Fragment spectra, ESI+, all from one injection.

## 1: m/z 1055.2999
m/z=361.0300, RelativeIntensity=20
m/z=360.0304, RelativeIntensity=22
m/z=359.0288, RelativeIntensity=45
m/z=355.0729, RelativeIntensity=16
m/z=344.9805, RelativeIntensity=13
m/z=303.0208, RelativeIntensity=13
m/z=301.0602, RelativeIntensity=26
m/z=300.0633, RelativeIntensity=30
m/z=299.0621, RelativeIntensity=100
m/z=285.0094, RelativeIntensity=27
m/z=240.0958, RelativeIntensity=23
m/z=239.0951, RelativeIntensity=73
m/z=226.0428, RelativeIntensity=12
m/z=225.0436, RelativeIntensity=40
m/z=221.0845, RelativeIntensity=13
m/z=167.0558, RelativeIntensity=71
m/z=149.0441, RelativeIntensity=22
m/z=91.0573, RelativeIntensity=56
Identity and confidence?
Likely siloxane background ion. Observed at 1392 s.

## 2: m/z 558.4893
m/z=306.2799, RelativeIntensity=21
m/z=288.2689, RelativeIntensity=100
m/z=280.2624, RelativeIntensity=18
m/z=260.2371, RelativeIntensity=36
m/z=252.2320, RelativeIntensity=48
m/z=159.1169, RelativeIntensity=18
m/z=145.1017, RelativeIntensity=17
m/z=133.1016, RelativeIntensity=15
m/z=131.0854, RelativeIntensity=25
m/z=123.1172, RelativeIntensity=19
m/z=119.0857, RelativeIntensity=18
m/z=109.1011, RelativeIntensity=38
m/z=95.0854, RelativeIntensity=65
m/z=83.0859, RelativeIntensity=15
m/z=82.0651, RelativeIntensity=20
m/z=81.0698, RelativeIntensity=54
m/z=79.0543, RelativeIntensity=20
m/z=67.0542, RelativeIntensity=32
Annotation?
Probably Cer 36:5;O2, C36H63NO3, as [M+H]+. Observed at 1400 s.
Peaks: 67.0542 C5H7+; 79.0543 C6H7+; 81.0698 C6H9+; 82.0651 C5H8N+; 83.0859 C6H11+; 95.0854 C7H11+; 109.1011 C8H13+; 119.0857 C9H11+; 123.1172 C9H15+; 131.0854 C10H11+; 133.1016 C10H13+; 145.1017 C11H13+; 159.1169 C12H15+; 252.2320 C16H30NO+; 260.2371 C18H30N+; 288.2689 C20H34N+; 306.2799 C20H36NO+

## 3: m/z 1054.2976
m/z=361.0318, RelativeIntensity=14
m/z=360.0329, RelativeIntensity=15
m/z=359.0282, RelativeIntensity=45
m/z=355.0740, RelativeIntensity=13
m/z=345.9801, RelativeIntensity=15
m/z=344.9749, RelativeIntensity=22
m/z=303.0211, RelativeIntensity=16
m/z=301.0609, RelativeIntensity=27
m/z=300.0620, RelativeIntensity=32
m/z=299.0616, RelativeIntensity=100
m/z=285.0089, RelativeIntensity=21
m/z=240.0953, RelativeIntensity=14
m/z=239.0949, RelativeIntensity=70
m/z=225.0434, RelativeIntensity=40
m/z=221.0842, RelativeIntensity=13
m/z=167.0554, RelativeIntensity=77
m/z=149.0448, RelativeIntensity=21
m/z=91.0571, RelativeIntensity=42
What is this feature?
Likely siloxane background ion. Observed at 1431 s.

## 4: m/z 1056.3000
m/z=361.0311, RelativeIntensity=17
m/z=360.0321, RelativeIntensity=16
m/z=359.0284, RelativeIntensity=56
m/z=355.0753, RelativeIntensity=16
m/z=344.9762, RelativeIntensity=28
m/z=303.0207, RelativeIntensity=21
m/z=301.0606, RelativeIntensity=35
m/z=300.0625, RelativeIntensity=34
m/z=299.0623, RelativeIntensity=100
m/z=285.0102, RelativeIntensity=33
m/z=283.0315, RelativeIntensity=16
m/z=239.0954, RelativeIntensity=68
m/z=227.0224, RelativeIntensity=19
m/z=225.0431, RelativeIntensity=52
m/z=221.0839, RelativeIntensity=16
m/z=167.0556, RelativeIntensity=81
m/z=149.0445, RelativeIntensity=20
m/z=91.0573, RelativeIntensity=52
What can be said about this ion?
Likely siloxane background ion. Observed at 1433 s.

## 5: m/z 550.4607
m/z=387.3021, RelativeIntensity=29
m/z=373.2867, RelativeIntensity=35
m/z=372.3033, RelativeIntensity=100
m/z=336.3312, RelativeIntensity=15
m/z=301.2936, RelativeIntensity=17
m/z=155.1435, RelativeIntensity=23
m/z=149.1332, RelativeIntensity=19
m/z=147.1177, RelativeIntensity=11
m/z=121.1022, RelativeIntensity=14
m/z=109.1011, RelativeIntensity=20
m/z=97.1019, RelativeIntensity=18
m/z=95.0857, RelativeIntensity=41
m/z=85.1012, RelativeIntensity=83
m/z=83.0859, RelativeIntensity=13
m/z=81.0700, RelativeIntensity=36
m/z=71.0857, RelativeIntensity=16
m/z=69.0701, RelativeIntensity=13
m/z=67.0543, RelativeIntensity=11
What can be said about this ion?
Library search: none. Candidate ion formulas, none certain: C37H60NO2+ 0.11. Low-mass fragments fit 155.1435 C10H19O+, 109.1011 C8H13+, 95.0857 C7H11+, 85.1012 C6H13+, 83.0859 C6H11+, 81.0700 C6H9+, 71.0857 C5H11+, 69.0701 C5H9+, 67.0543 C5H7+. Observed at 1443 s.

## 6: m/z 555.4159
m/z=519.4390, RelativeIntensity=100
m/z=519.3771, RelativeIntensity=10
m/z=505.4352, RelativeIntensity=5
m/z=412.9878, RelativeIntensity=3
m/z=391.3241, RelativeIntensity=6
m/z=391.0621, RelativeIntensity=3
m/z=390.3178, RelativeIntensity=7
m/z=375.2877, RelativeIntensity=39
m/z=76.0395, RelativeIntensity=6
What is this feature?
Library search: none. No formula scored well. Precursor loses HCl to 519.4390. Low-mass fragments fit 76.0395 C2H6NO2+. Observed at 1443 s.

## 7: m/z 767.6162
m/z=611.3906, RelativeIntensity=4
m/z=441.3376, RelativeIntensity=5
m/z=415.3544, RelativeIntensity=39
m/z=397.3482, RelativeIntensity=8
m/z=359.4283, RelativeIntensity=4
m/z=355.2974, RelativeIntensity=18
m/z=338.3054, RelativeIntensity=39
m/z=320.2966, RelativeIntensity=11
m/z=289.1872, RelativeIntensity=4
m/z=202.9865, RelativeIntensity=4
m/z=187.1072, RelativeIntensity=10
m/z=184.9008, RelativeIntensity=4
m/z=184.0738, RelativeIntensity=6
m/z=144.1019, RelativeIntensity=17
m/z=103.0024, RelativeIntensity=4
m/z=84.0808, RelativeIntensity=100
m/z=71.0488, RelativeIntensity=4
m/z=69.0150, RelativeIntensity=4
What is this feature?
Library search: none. No formula scored well. Low-mass fragments fit 144.1019 C7H14NO2+, 84.0808 C5H10N+. Possible markers: 84.0808 (lysine or pipecolate immonium). Observed at 1455 s.

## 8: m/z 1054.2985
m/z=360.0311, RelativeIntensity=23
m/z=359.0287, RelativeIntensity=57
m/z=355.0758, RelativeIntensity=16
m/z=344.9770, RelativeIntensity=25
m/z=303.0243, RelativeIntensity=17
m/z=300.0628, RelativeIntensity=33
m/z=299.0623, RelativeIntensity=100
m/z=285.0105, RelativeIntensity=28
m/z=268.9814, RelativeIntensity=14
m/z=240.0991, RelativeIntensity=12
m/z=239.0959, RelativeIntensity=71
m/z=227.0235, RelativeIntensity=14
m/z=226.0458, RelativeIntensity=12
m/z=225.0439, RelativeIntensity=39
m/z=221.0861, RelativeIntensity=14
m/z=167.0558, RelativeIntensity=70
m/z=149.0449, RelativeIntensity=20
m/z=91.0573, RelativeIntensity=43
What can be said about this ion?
Likely siloxane background ion. Observed at 1459 s.

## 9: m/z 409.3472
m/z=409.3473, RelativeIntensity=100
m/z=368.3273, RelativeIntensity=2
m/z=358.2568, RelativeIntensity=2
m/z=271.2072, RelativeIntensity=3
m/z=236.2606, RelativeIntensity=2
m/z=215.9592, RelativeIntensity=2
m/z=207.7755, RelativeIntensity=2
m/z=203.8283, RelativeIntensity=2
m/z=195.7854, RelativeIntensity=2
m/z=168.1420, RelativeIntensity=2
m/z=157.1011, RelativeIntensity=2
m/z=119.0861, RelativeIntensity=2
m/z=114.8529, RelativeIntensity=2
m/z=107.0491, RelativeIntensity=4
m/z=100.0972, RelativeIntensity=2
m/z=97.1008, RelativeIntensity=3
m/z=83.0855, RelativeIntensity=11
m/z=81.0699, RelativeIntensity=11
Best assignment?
C29H45O+; most likely C29H44O as [M+H]+. No structure assigned. Likely class: Steroids and steroid derivatives. A better scan would help confirm this. Observed at 1465 s.
Chance of each structure for C29H44O [M+H]+: CCC(C=CC(C)C1CCC2C3C(=O)C=C4C=CCCC4(C)C3CCC12C)C(C)C 7%; CCC(C=CC(C)C1CCC2C3CC(=O)C4=CC=CCC4(C)C3CCC12C)C(C)C 4%; other 89%
Peaks: 81.0699 C6H9+; 83.0855 C6H11+; 97.1008 C7H13+; 107.0491 C7H7O+; 119.0861 C9H11+; 157.1011 C12H13+; 409.3473 precursor

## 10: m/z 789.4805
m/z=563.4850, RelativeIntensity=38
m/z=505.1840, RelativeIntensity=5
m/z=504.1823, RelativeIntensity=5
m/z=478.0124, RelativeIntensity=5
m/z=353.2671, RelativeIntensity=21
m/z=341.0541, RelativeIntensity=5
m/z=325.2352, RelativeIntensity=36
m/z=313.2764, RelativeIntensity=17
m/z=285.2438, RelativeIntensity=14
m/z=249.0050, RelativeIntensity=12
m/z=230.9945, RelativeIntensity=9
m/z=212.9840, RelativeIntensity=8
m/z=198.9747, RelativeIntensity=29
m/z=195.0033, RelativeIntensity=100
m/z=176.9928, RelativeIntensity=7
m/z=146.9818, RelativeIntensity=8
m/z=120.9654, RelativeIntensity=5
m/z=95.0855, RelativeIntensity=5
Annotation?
Tentative composition C39H74NaO12S+. A better scan would help confirm this. Observed at 1489 s.

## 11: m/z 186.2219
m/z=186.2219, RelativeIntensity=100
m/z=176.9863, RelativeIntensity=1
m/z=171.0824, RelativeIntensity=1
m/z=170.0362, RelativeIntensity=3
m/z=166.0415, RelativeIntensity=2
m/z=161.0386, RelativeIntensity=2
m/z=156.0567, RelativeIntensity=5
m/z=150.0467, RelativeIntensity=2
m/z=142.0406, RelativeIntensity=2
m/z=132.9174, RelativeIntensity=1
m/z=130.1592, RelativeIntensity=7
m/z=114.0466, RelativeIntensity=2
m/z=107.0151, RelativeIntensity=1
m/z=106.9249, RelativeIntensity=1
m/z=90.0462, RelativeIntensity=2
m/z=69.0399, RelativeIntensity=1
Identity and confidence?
Ion formula C12H28N+; adduct and structure open. Observed at 1578 s.

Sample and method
Source given for the study: environmental samples
Instrument: Q Exactive
Preparation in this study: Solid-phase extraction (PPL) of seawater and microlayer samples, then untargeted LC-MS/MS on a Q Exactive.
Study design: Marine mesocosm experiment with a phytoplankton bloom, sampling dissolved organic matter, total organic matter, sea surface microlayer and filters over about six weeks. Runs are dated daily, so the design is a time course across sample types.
Run details: setting: seaspray mesocosm; extract: solid-phase extraction (PPL); material: total organic matter
Project: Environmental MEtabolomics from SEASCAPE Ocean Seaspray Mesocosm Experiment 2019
